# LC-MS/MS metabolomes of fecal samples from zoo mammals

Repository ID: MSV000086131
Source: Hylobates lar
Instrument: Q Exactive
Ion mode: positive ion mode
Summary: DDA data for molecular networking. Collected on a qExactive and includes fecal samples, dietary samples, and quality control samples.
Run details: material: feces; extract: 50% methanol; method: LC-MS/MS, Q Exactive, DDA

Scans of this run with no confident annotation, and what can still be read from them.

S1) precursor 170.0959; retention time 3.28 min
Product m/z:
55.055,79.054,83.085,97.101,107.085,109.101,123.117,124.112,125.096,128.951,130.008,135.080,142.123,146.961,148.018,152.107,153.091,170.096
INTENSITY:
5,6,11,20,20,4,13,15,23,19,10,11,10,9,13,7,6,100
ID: Best ion formula, uncertain: C12H12N+.

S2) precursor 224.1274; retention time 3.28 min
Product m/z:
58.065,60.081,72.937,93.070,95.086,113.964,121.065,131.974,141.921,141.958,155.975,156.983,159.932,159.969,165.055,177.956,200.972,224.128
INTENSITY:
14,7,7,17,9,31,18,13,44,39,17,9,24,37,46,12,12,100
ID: Best ion formula, uncertain: C12H18NO3+. A better scan would help confirm this. Some main peaks are unassigned, so the spectrum may be mixed.

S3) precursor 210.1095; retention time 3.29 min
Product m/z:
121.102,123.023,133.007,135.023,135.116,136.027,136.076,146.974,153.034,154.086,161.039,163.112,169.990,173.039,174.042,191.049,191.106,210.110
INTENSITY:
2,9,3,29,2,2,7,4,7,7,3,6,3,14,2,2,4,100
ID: The ion is C9H17NNaO3+. This ion alone may not settle the call.

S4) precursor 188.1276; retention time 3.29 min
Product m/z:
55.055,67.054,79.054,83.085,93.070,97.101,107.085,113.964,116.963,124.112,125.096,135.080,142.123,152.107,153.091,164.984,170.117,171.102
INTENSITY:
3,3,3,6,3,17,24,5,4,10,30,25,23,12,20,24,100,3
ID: Tentatively 9-amino-9-oxononanoic acid, NC(=O)CCCCCCCC(=O)O (C9H17NO3, [M+H]+). Likely class: Fatty Acyls.
Assigned peaks: 170.117 = C9H16NO2+ (loss of H2O); 153.091 = C9H13O2+ (loss of H2O + NH3); 152.107 = C9H14NO+ (loss of 2 H2O); 142.123 = C8H16NO+ (loss of CH2O2); 135.080 = C9H11O+ (loss of 2 H2O + NH3); 125.096 = C8H13O+ (loss of CH5NO2); 124.112 = C8H14N+ (loss of CH2O2 + H2O); 107.085 = C8H11+ (loss of CH7NO3); 97.101 = C7H13+ (loss of C2H5NO3); 83.085 = C6H11+
Chance of each structure for C9H17NO3 [M+H]+: 9-amino-9-oxononanoic acid, NC(=O)CCCCCCCC(=O)O 0.52; 8-amino-7-oxononanoic acid, CC(N)C(=O)CCCCCC(=O)O 0.07; 8-amino-2-methyl-8-oxooctanoic acid, CC(CCCCCC(N)=O)C(=O)O 0.05; not listed 0.36

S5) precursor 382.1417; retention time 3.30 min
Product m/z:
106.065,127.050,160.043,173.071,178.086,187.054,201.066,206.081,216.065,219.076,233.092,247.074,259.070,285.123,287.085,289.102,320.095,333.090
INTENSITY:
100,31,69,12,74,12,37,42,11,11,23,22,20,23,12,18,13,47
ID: C17H24N3O5S+; most likely C17H23N3O5S as [M+H]+. No structure assigned. Likely class: Carboxylic acids and derivatives.
Assigned peaks: 333.090 = C16H17N2O4S+ (loss of CH7NO); 320.095 = C16H18NO4S+ (loss of CH6N2O); 287.085 = C15H15N2O2S+ (loss of C2H9NO3); 285.123 = C16H17N2O3+ (loss of CH7NO2S); 259.070 = C13H11N2O4+; 247.074 = C9H15N2O4S+; 233.092 = C12H13N2O3+; 219.076 = C11H11N2O3+; 206.081 = C11H12NO3+; 201.066 = C11H9N2O2+; 178.086 = C10H12NO2+; 173.071 = C10H9N2O+; 160.043 = C6H10NO2S+; 127.050 = C5H7N2O2+; 106.065 = C7H8N+
Chance of each structure for C17H23N3O5S [M+H]+: COC(=O)C(NC(=O)C(N)c1ccccc1)C1NC(C(=O)O)C(C)(C)S1 (in silico) 0.14; not listed 0.86

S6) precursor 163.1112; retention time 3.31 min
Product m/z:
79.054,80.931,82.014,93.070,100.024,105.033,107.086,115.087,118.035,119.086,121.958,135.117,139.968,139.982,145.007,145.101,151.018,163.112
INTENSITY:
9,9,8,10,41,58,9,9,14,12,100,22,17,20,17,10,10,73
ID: The ion is C11H15O+. May be an in-source fragment.

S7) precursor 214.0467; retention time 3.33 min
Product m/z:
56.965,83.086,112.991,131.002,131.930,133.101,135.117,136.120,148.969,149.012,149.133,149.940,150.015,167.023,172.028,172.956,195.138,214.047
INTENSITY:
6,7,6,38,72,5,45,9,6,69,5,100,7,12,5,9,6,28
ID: The ion is C10H9NNaO3+. This ion alone may not settle the call. Some main peaks are unassigned, so the spectrum may be mixed.

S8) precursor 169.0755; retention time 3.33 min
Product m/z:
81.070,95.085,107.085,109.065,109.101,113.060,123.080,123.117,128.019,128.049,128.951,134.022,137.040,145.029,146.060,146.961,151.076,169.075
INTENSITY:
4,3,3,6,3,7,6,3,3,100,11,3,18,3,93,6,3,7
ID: Probably not a sample metabolite as such: calcium adduct ion, CaC5H13N4+.

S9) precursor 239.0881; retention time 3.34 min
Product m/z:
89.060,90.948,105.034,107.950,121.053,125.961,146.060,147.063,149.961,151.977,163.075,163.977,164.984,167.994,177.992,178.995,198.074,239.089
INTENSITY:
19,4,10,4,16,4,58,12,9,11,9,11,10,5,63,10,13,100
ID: Best ion formula, uncertain: C10H16NaO5+. This spectrum alone may not be enough to confirm it. Some main peaks are unassigned, so the spectrum may be mixed.

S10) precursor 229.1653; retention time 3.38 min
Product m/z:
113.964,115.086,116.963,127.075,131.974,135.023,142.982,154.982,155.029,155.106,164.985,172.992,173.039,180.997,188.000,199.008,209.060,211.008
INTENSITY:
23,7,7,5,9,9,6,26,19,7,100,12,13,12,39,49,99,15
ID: Best ion formula, uncertain: C10H21N4O2+. This spectrum alone may not be enough to confirm it. Some main peaks are unassigned, so the spectrum may be mixed.

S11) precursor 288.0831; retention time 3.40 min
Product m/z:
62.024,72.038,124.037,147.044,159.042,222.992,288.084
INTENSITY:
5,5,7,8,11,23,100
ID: The ion is C13H15NNaO5+. Likely class: Carboxylic acids and derivatives. This ion alone may not settle the call.
Assigned peaks: 288.084 = precursor; 159.042 = C8H8NaO2+; 147.044 = C9H7O2+; 124.037 = C4H7NNaO2+; 62.024 = CH4NO2+

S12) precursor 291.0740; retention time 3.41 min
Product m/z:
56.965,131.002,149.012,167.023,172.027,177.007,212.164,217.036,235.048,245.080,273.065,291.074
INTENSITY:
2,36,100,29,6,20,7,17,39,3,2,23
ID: Reads as metal adduct ion.

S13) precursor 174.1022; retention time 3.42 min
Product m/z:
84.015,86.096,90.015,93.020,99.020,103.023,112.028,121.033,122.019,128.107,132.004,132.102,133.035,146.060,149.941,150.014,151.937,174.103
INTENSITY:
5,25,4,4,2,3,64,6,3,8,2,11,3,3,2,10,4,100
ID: No confident formula. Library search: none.

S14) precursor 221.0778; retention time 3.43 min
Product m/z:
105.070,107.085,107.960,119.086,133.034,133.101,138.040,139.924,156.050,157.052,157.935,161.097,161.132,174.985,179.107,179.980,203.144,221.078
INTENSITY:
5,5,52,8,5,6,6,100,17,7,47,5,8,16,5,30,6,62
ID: Best ion formula, uncertain: C10H14NaO4+. A better scan would help confirm this. Some main peaks are unassigned, so the spectrum may be mixed.

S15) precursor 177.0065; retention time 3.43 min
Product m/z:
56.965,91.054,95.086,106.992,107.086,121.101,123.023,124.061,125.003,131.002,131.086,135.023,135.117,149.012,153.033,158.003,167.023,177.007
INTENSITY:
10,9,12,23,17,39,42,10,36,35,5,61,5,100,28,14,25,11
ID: Probably not a sample metabolite as such: calcium adduct ion, CaC5H8NO2Na+.

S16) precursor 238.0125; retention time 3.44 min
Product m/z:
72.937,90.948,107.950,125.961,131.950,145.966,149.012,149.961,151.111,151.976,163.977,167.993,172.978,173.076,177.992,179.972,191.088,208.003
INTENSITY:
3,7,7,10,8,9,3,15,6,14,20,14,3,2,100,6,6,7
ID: Reads as inorganic or metal-containing ion.

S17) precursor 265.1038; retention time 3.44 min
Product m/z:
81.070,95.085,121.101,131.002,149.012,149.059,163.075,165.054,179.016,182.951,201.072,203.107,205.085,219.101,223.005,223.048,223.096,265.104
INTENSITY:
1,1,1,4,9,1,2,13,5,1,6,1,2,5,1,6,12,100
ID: The ion is C12H18NaO5+. This ion alone may not settle the call.

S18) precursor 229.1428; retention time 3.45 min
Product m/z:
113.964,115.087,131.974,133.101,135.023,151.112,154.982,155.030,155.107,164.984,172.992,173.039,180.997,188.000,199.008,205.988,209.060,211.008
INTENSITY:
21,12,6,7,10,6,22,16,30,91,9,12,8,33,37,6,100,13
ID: Best ion formula, uncertain: C12H21O4+. This ion alone may not settle the call. Some main peaks are unassigned, so the spectrum may be mixed.

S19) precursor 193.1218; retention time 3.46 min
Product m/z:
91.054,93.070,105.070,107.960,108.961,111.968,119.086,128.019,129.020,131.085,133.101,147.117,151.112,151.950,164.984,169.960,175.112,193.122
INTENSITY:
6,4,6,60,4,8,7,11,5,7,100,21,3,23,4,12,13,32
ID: Tentatively Jasmonic acid, CCC=CCC1C(=O)CCC1CC(=O)O (C12H18O3, [M+H-H2O]+).
Assigned peaks: 193.122 = precursor; 175.112 = C12H15O+ (loss of H2O); 147.117 = C11H15+ (loss of CH2O2); 133.101 = C10H13+ (loss of C2H4O2); 131.085 = C10H11+ (loss of C2H6O2); 119.086 = C9H11+ (loss of C3H6O2); 105.070 = C8H9+ (loss of C4H8O2); 91.054 = C7H7+
Chance of each structure: Jasmonic acid, CCC=CCC1C(=O)CCC1CC(=O)O as [M+H-H2O]+ 0.59; 3a,4,5,5a,6,7,8,9b-octahydro-3H-benzo[g][1]benzofuran-2-one, O=C1CC2CCC3CCCC=C3C2O1 as [M+H]+ 0.04; C=C1CC2CCCC3CC(=O)OC23C1 as [M+H]+ 0.04; not listed 0.33

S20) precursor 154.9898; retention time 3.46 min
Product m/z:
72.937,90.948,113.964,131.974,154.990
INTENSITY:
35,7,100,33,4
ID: Reads as inorganic or metal-containing ion.

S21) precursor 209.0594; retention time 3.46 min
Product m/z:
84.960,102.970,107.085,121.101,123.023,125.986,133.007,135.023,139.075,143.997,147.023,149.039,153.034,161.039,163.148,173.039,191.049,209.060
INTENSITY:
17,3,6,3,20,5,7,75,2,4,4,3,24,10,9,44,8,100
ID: Losses from the precursor: H2O to 191.049, 2 H2O to 173.039. Candidate ion formulas, none certain: C14H9O2+ 0.87. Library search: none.

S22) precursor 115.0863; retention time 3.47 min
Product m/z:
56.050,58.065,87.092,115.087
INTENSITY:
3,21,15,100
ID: Tentatively 1,3-Dimethyl-2-imidazolidinone, CN1CCN(C)C1=O (C5H10N2O, [M+H]+).
Assigned peaks: 115.087 = precursor; 87.092 = C4H11N2+ (loss of CO); 58.065 = C3H8N+ (loss of C2H3NO); 56.050 = C3H6N+ (loss of C2H5NO)
Chance of each structure for C5H10N2O [M+H]+: 1,3-Dimethyl-2-imidazolidinone, CN1CCN(C)C1=O 0.68; 1-methylpiperazin-2-one, CN1CCNCC1=O 0.07; not listed 0.25

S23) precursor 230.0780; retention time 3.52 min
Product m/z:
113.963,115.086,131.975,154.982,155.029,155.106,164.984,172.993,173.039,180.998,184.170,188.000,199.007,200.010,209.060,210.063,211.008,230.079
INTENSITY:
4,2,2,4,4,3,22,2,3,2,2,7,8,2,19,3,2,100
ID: By mass alone: 115.086 C5H11N2O+. No confident formula. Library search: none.

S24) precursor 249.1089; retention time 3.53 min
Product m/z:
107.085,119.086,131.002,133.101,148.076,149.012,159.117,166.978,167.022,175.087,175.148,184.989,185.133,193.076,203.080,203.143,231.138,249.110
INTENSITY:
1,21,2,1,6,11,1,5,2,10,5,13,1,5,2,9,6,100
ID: The ion is C12H18NaO4+. This ion alone may not settle the call.

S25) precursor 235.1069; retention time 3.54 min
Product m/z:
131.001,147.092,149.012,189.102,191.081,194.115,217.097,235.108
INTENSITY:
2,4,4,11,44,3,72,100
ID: Tentatively 4-(2-hydroxyethyl)-6,7-dimethyl-1H-quinoxaline-2,3-dione, Cc1cc2[nH]c(=O)c(=O)n(CCO)c2cc1C (C12H14N2O3, [M+H]+).
Assigned peaks: 235.108 = precursor; 217.097 = C12H13N2O2+ (loss of H2O); 191.081 = C10H11N2O2+ (loss of C2H4O); 189.102 = C11H13N2O+ (loss of CH2O2); 147.092 = C9H11N2+ (loss of C3H4O3)
Chance of each structure for C12H14N2O3 [M+H]+: 4-(2-hydroxyethyl)-6,7-dimethyl-1H-quinoxaline-2,3-dione, Cc1cc2[nH]c(=O)c(=O)n(CCO)c2cc1C 0.55; not listed 0.45
